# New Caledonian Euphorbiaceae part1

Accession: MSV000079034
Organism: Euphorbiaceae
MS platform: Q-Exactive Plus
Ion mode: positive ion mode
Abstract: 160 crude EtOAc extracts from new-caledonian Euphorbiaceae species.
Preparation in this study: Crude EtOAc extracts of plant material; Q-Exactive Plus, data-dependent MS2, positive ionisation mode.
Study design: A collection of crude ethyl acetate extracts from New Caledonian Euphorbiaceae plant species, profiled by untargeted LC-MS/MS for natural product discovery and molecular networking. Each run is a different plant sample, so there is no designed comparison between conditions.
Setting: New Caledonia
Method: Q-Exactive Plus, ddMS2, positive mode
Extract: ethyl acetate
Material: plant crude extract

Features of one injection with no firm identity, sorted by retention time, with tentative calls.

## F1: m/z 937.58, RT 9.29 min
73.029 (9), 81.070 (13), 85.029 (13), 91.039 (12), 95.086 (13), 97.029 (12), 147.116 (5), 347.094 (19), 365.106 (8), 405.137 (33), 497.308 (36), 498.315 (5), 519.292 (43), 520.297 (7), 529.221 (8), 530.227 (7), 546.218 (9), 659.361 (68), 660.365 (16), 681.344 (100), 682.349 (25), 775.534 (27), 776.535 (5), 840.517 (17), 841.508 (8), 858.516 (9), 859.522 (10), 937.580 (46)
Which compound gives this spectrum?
Fragments with one fitting formula: 97.029 C5H5O2+, 95.086 C7H11+, 91.039 C3H7O3+, 85.029 C4H5O2+, 81.070 C6H9+, 73.029 C3H5O2+.

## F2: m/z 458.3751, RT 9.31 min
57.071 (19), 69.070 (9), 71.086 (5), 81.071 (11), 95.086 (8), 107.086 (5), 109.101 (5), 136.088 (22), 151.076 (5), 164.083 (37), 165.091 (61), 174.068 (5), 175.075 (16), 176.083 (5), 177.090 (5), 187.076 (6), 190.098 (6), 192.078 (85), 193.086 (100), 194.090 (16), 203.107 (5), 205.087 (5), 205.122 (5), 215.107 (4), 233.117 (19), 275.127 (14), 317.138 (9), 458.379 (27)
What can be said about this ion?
Fragments with one fitting formula: 151.076 C9H11O2+, 81.071 C6H9+, 69.070 C5H9+.

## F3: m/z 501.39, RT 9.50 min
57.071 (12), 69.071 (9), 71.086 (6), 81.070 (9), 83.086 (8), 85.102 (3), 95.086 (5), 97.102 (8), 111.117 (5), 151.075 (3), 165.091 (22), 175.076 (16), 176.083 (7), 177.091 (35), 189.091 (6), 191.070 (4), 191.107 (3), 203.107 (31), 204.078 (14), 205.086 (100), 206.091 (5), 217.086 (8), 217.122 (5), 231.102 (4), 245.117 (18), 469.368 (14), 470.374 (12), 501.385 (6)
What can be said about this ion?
Fragments with one fitting formula: 97.102 C7H13+, 95.086 C7H11+, 83.086 C6H11+, 81.070 C6H9+, 71.086 C5H11+.

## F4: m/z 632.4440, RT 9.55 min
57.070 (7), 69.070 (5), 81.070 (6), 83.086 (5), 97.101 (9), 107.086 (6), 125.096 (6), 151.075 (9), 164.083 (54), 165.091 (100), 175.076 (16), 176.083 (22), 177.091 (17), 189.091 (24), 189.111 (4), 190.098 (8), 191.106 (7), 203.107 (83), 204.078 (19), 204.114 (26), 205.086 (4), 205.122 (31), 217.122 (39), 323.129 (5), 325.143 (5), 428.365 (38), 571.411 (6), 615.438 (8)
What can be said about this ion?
Fragments with one fitting formula: 125.096 C8H13O+, 107.086 C8H11+, 97.101 C7H13+, 81.070 C6H9+, 57.070 C4H9+.

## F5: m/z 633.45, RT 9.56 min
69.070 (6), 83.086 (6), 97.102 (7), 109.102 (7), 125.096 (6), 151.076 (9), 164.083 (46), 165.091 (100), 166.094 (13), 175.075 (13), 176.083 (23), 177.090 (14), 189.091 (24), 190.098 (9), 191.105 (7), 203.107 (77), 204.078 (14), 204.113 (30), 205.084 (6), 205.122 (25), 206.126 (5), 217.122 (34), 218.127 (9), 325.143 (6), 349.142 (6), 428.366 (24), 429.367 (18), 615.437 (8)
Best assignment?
Fragments with one fitting formula: 125.096 C8H13O+, 109.102 C8H13+, 97.102 C7H13+, 83.086 C6H11+, 69.070 C5H9+.

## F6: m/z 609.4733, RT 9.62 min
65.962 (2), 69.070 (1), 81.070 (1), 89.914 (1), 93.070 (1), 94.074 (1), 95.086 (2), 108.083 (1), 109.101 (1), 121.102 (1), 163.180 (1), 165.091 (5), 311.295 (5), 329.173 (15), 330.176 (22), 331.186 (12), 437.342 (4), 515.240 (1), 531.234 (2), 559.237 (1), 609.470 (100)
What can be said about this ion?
Fragments with one fitting formula: 165.091 C10H13O2+, 109.101 C8H13+, 95.086 C7H11+, 93.070 C7H9+, 81.070 C6H9+.

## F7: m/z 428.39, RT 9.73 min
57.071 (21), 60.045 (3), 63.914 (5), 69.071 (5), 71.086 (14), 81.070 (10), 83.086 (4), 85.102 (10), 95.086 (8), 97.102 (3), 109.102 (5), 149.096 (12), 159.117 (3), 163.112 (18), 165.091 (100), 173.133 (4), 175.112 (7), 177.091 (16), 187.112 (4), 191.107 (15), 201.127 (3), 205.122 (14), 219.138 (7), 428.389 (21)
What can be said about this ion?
Fragments with one fitting formula: 163.112 C11H15O+, 149.096 C10H13O+, 109.102 C8H13+, 95.086 C7H11+, 85.102 C6H13+, 81.070 C6H9+, 71.086 C5H11+.

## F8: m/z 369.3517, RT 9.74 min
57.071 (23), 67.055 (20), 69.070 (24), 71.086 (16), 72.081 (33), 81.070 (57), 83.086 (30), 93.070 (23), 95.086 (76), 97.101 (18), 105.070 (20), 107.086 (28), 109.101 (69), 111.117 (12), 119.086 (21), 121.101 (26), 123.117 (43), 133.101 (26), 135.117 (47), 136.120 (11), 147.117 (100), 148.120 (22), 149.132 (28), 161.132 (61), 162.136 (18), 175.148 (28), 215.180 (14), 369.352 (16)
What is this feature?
Fragments with one fitting formula: 161.132 C12H17+, 149.132 C11H17+, 123.117 C9H15+, 119.086 C9H11+, 111.117 C8H15+, 109.101 C8H13+, 107.086 C8H11+, 105.070 C8H9+, 97.101 C7H13+, 95.086 C7H11+, 93.070 C7H9+, 83.086 C6H11+, 81.070 C6H9+, 72.081 C4H10N+, 71.086 C5H11+, 69.070 C5H9+, 67.055 C5H7+.

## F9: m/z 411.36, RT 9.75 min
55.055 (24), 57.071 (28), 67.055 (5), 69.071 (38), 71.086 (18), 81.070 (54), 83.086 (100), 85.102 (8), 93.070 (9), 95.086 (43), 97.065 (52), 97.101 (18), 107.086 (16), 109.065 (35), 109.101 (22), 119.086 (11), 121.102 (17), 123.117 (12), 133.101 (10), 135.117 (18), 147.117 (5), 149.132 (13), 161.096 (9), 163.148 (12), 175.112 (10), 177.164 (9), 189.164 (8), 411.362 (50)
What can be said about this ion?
Fragments with one fitting formula: 163.148 C12H19+, 149.132 C11H17+, 123.117 C9H15+, 119.086 C9H11+, 109.101 C8H13+, 109.065 C7H9O+, 107.086 C8H11+, 97.101 C7H13+, 97.065 C6H9O+, 95.086 C7H11+, 93.070 C7H9+, 85.102 C6H13+, 83.086 C6H11+, 81.070 C6H9+, 71.086 C5H11+, 69.071 C5H9+.

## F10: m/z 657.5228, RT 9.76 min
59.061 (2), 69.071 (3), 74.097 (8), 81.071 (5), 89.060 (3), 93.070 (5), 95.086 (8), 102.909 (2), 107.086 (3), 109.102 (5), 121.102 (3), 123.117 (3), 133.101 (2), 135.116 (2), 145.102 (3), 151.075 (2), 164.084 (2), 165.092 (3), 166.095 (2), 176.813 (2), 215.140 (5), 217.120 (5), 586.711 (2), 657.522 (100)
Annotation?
Fragments with one fitting formula: 165.092 C10H13O2+, 123.117 C9H15+, 109.102 C8H13+, 107.086 C8H11+, 95.086 C7H11+, 93.070 C7H9+, 89.060 C4H9O2+, 81.071 C6H9+, 74.097 C4H12N+, 69.071 C5H9+. Possible markers: 89.060 (polyethylene glycol unit).

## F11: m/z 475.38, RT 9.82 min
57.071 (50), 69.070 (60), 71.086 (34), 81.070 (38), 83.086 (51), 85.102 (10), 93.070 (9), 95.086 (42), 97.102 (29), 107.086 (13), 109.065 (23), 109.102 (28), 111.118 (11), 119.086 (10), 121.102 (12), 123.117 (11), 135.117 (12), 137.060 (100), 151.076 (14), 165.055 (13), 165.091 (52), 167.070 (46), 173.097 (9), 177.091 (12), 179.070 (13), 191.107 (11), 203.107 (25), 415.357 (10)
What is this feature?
Fragments with one fitting formula: 151.076 C9H11O2+, 123.117 C9H15+, 119.086 C9H11+, 111.118 C8H15+, 109.102 C8H13+, 109.065 C7H9O+, 107.086 C8H11+, 97.102 C7H13+, 95.086 C7H11+, 93.070 C7H9+, 85.102 C6H13+, 83.086 C6H11+, 81.070 C6H9+, 71.086 C5H11+, 69.070 C5H9+.

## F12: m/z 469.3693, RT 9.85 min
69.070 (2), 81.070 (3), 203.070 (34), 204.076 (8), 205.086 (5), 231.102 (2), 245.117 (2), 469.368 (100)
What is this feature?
Fragments with one fitting formula: 81.070 C6H9+, 69.070 C5H9+.

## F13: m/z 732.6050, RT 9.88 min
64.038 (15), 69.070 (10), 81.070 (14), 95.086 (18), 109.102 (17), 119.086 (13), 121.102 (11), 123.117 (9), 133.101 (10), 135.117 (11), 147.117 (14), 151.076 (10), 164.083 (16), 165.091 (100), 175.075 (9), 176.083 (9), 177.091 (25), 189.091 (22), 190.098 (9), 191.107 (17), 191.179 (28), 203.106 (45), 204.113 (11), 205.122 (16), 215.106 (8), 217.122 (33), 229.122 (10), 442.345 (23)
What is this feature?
Fragments with one fitting formula: 151.076 C9H11O2+, 123.117 C9H15+, 119.086 C9H11+, 109.102 C8H13+, 95.086 C7H11+, 81.070 C6H9+, 69.070 C5H9+.

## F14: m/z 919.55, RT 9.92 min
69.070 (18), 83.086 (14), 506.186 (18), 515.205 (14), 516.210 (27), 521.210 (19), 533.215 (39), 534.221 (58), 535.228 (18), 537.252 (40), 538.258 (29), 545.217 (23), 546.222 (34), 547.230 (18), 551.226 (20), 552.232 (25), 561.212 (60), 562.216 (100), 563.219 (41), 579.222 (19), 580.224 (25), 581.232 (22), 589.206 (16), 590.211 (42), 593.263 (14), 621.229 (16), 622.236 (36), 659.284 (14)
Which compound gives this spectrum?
Best ion formula, uncertain: C55H73N4O8+. The selected precursor is its M+2 isotope peak.

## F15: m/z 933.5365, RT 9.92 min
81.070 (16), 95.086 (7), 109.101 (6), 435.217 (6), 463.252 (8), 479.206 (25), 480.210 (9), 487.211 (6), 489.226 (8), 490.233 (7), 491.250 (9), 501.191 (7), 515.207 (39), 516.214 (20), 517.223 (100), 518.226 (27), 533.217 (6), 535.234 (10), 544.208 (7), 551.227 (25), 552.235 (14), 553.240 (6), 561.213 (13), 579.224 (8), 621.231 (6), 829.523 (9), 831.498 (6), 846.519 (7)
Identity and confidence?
Fragments with one fitting formula: 109.101 C8H13+, 95.086 C7H11+, 81.070 C6H9+.

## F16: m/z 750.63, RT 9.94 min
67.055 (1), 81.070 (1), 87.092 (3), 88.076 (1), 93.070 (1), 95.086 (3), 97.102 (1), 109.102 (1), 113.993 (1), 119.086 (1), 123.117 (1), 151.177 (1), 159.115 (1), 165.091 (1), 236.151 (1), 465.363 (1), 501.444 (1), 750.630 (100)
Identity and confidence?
Fragments with one fitting formula: 165.091 C10H13O2+, 123.117 C9H15+, 119.086 C9H11+, 109.102 C8H13+, 97.102 C7H13+, 95.086 C7H11+, 93.070 C7H9+, 88.076 C4H10NO+, 87.092 C4H11N2+, 81.070 C6H9+, 67.055 C5H7+.

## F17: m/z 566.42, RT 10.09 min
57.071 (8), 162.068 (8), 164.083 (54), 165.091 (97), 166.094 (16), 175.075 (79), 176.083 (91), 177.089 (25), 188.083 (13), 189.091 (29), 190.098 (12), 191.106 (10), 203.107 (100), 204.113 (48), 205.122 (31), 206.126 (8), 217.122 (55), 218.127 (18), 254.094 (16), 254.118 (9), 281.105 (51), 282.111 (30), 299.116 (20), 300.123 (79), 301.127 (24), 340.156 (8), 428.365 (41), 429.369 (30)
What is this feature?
No confident match or formula.

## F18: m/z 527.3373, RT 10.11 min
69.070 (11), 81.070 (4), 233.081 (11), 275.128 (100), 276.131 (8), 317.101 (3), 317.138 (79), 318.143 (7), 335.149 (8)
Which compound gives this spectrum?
Fragments with one fitting formula: 69.070 C5H9+.

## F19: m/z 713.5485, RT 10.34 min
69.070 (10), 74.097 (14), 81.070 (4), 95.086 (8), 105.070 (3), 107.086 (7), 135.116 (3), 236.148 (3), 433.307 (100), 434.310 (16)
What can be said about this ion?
Fragments with one fitting formula: 107.086 C8H11+, 95.086 C7H11+, 74.097 C4H12N+, 69.070 C5H9+.
